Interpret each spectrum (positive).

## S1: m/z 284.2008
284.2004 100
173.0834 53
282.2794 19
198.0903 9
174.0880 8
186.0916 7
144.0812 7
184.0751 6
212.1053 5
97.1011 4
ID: Tentatively 3-methyl-2-[(E)-non-2-enyl]-1H-quinolin-4-one, CCCCCCC=CCc1[nH]c2ccccc2c(=O)c1C (C19H25NO, [M+H]+). tR 14.3 min.
Candidates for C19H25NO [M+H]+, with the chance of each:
- 3-methyl-2-[(E)-non-2-enyl]-1H-quinolin-4-one, CCCCCCC=CCc1[nH]c2ccccc2c(=O)c1C 59%
- 2-methyl-3-[(Z)-non-2-enyl]-1H-quinolin-4-one, CCCCCCC=CCc1c(C)[nH]c2ccccc2c1=O 6%
- something else 35%
Peak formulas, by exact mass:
- 97.1011: C7H13+
- 144.0812: C10H10N+
- 173.0834: C11H11NO+•
- 184.0751: C12H10NO+
- 186.0916: C12H12NO+ (C7H14 lost)
- 198.0903: C13H12NO+ (C6H14 lost)
- 284.2004: precursor

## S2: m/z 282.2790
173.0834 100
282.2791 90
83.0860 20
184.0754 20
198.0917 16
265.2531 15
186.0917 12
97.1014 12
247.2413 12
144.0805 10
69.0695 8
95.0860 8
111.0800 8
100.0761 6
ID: Ion formula C18H36NO+; adduct and structure open. tR 14.3 min.

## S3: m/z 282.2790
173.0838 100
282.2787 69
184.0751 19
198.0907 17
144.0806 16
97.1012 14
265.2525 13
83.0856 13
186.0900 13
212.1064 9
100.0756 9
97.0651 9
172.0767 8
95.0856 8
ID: Ion formula C18H36NO+; adduct and structure open. Some main peaks are unassigned, so the spectrum may be mixed. tR 14.3 min.

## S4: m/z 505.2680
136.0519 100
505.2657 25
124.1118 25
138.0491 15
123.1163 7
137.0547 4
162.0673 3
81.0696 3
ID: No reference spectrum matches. No formula scored well. Fragments with one fitting formula: 124.1118 C8H14N+, 123.1163 C9H15+. tR 14.4 min.

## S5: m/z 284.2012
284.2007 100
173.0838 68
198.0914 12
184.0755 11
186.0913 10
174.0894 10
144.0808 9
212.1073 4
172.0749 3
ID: Tentatively 3-methyl-2-[(E)-non-2-enyl]-1H-quinolin-4-one, CCCCCCC=CCc1[nH]c2ccccc2c(=O)c1C (C19H25NO, [M+H]+). Class: Quinolines and derivatives. tR 14.9 min.
Candidates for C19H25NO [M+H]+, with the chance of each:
- 3-methyl-2-[(E)-non-2-enyl]-1H-quinolin-4-one, CCCCCCC=CCc1[nH]c2ccccc2c(=O)c1C 62%
- 2-methyl-3-[(Z)-non-2-enyl]-1H-quinolin-4-one, CCCCCCC=CCc1c(C)[nH]c2ccccc2c1=O 6%
- something else 32%
Peak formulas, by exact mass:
- 144.0808: C10H10N+
- 172.0749: C11H10NO+
- 173.0838: C11H11NO+•
- 184.0755: C12H10NO+
- 186.0913: C12H12NO+ (C7H14 lost)
- 198.0914: C13H12NO+ (C6H14 lost)
- 212.1073: C14H14NO+ (C5H12 lost)
- 284.2007: precursor

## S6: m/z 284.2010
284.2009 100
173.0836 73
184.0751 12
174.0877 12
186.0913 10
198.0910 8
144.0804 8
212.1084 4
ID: Tentatively 3-methyl-2-[(E)-non-2-enyl]-1H-quinolin-4-one, CCCCCCC=CCc1[nH]c2ccccc2c(=O)c1C (C19H25NO, [M+H]+). tR 15.0 min.
Candidates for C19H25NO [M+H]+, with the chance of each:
- 3-methyl-2-[(E)-non-2-enyl]-1H-quinolin-4-one, CCCCCCC=CCc1[nH]c2ccccc2c(=O)c1C 61%
- 2-methyl-3-[(Z)-non-2-enyl]-1H-quinolin-4-one, CCCCCCC=CCc1c(C)[nH]c2ccccc2c1=O 6%
- something else 33%
Peak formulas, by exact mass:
- 144.0804: C10H10N+
- 173.0836: C11H11NO+•
- 184.0751: C12H10NO+
- 186.0913: C12H12NO+ (C7H14 lost)
- 198.0910: C13H12NO+ (C6H14 lost)
- 284.2009: precursor

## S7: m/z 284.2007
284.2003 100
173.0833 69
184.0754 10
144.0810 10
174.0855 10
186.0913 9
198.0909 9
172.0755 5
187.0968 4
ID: Tentatively 3-methyl-2-[(E)-non-2-enyl]-1H-quinolin-4-one, CCCCCCC=CCc1[nH]c2ccccc2c(=O)c1C (C19H25NO, [M+H]+). tR 15.0 min.
Candidates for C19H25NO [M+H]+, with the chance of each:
- 3-methyl-2-[(E)-non-2-enyl]-1H-quinolin-4-one, CCCCCCC=CCc1[nH]c2ccccc2c(=O)c1C 62%
- 2-methyl-3-[(Z)-non-2-enyl]-1H-quinolin-4-one, CCCCCCC=CCc1c(C)[nH]c2ccccc2c1=O 6%
- something else 32%
Peak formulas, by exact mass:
- 144.0810: C10H10N+
- 172.0755: C11H10NO+
- 173.0833: C11H11NO+•
- 184.0754: C12H10NO+
- 186.0913: C12H12NO+ (C7H14 lost)
- 198.0909: C13H12NO+ (C6H14 lost)
- 284.2003: precursor

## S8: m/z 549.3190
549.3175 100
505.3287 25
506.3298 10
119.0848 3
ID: Likely formula C32H46O6 ([M+Na]+, ion C32H46NaO6+). A better scan would help confirm this. tR 15.1 min.
Peak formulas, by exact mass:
- 119.0848: C9H11+
- 505.3287: C31H46NaO4+ (CO2 lost)
- 549.3175: precursor

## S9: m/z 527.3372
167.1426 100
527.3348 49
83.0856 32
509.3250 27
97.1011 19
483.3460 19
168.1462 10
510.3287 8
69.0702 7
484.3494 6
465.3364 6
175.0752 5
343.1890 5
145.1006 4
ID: Likely formula C32H46O6 ([M+H]+, ion C32H47O6+). tR 15.2 min.
Peak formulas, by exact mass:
- 69.0702: C5H9+
- 83.0856: C6H11+
- 97.1011: C7H13+
- 145.1006: C11H13+
- 167.1426: C11H19O+
- 175.0752: C11H11O2+
- 343.1890: C21H27O4+
- 465.3364: C31H45O3+ (CH2O3 lost)
- 483.3460: C31H47O4+ (CO2 lost)
- 509.3250: C32H45O5+ (H2O lost)
- 527.3348: precursor

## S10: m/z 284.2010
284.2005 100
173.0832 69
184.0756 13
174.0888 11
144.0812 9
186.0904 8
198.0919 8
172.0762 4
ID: Tentatively 3-methyl-2-[(E)-non-2-enyl]-1H-quinolin-4-one, CCCCCCC=CCc1[nH]c2ccccc2c(=O)c1C (C19H25NO, [M+H]+). tR 15.2 min.
Candidates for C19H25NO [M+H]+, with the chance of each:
- 3-methyl-2-[(E)-non-2-enyl]-1H-quinolin-4-one, CCCCCCC=CCc1[nH]c2ccccc2c(=O)c1C 62%
- 2-methyl-3-[(Z)-non-2-enyl]-1H-quinolin-4-one, CCCCCCC=CCc1c(C)[nH]c2ccccc2c1=O 6%
- something else 32%
Peak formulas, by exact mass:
- 144.0812: C10H10N+
- 172.0762: C11H10NO+
- 173.0832: C11H11NO+•
- 184.0756: C12H10NO+
- 186.0904: C12H12NO+ (C7H14 lost)
- 198.0919: C13H12NO+ (C6H14 lost)
- 284.2005: precursor

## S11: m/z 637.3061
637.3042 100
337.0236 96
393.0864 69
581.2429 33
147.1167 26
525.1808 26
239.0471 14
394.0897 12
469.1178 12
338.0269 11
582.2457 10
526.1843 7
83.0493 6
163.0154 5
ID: Ion formula probably C33H51O8P2+. tR 15.3 min.
Candidates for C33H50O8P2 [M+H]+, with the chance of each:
- CC(C)(C)c1ccc(OP2(=O)OCC3(CO2)COP(=O)(Oc2ccc(C(C)(C)C)cc2C(C)(C)C)OC3)c(C(C)(C)C)c1 47%
- something else 53%
Peak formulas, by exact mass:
- 83.0493: C5H7O+
- 147.1167: C11H15+
- 163.0154: C5H8O4P+
- 239.0471: C11H12O4P+
- 337.0236: C11H15O8P2+
- 393.0864: C15H23O8P2+
- 469.1178: C21H27O8P2+
- 525.1808: C25H35O8P2+
- 581.2429: C29H43O8P2+ (C4H8 lost)
- 637.3042: precursor

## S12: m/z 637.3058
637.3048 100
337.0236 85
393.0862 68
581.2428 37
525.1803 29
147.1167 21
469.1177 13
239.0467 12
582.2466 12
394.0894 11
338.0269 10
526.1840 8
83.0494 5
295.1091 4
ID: Ion formula probably C33H51O8P2+. tR 15.3 min.
Candidates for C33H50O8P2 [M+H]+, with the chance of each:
- CC(C)(C)c1ccc(OP2(=O)OCC3(CO2)COP(=O)(Oc2ccc(C(C)(C)C)cc2C(C)(C)C)OC3)c(C(C)(C)C)c1 47%
- something else 53%
Peak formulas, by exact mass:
- 83.0494: C5H7O+
- 147.1167: C11H15+
- 239.0467: C11H12O4P+
- 295.1091: C15H20O4P+
- 337.0236: C11H15O8P2+
- 393.0862: C15H23O8P2+
- 469.1177: C21H27O8P2+
- 525.1803: C25H35O8P2+
- 581.2428: C29H43O8P2+ (C4H8 lost)
- 637.3048: precursor

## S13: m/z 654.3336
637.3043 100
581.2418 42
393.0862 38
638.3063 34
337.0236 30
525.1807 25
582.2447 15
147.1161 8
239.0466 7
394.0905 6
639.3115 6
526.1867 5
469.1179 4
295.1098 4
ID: Tentatively CC(C)(C)c1ccc(OP2(=O)OCC3(CO2)COP(=O)(Oc2ccc(C(C)(C)C)cc2C(C)(C)C)OC3)c(C(C)(C)C)c1 (C33H50O8P2, [M+NH4]+). A better scan would help confirm this. tR 15.4 min.
Candidates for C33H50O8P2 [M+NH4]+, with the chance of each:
- CC(C)(C)c1ccc(OP2(=O)OCC3(CO2)COP(=O)(Oc2ccc(C(C)(C)C)cc2C(C)(C)C)OC3)c(C(C)(C)C)c1 53%
- something else 47%
Peak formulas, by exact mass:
- 147.1161: C11H15+
- 239.0466: C11H12O4P+
- 337.0236: C11H15O8P2+
- 393.0862: C15H23O8P2+
- 469.1179: C21H27O8P2+
- 525.1807: C25H35O8P2+
- 581.2418: C29H43O8P2+ (C4H11N lost)
- 637.3043: C33H51O8P2+ (NH3 lost)

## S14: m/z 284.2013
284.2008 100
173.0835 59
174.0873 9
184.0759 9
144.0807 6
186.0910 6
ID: Tentatively 3-methyl-2-[(E)-non-2-enyl]-1H-quinolin-4-one, CCCCCCC=CCc1[nH]c2ccccc2c(=O)c1C (C19H25NO, [M+H]+). tR 15.5 min.
Candidates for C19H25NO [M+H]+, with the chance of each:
- 3-methyl-2-[(E)-non-2-enyl]-1H-quinolin-4-one, CCCCCCC=CCc1[nH]c2ccccc2c(=O)c1C 60%
- 2-methyl-3-[(Z)-non-2-enyl]-1H-quinolin-4-one, CCCCCCC=CCc1c(C)[nH]c2ccccc2c1=O 6%
- something else 34%
Peak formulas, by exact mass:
- 144.0807: C10H10N+
- 173.0835: C11H11NO+•
- 184.0759: C12H10NO+
- 186.0910: C12H12NO+ (C7H14 lost)
- 284.2008: precursor

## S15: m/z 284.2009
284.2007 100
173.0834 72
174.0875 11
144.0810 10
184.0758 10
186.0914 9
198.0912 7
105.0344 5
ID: Tentatively 3-methyl-2-[(E)-non-2-enyl]-1H-quinolin-4-one, CCCCCCC=CCc1[nH]c2ccccc2c(=O)c1C (C19H25NO, [M+H]+). tR 15.5 min.
Candidates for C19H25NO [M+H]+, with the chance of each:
- 3-methyl-2-[(E)-non-2-enyl]-1H-quinolin-4-one, CCCCCCC=CCc1[nH]c2ccccc2c(=O)c1C 61%
- 2-methyl-3-[(Z)-non-2-enyl]-1H-quinolin-4-one, CCCCCCC=CCc1c(C)[nH]c2ccccc2c1=O 6%
- something else 33%
Peak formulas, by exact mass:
- 105.0344: C7H5O+
- 144.0810: C10H10N+
- 173.0834: C11H11NO+•
- 184.0758: C12H10NO+
- 186.0914: C12H12NO+ (C7H14 lost)
- 198.0912: C13H12NO+ (C6H14 lost)
- 284.2007: precursor

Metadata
Species: Burkholderia
Acquired on: impact
Sample metadata: strain: Burkholderia multivorans CF-1; extract: ethyl acetate; medium: LB; time: 24 h
Data set: Burkholderia trimethoprim LB
MassIVE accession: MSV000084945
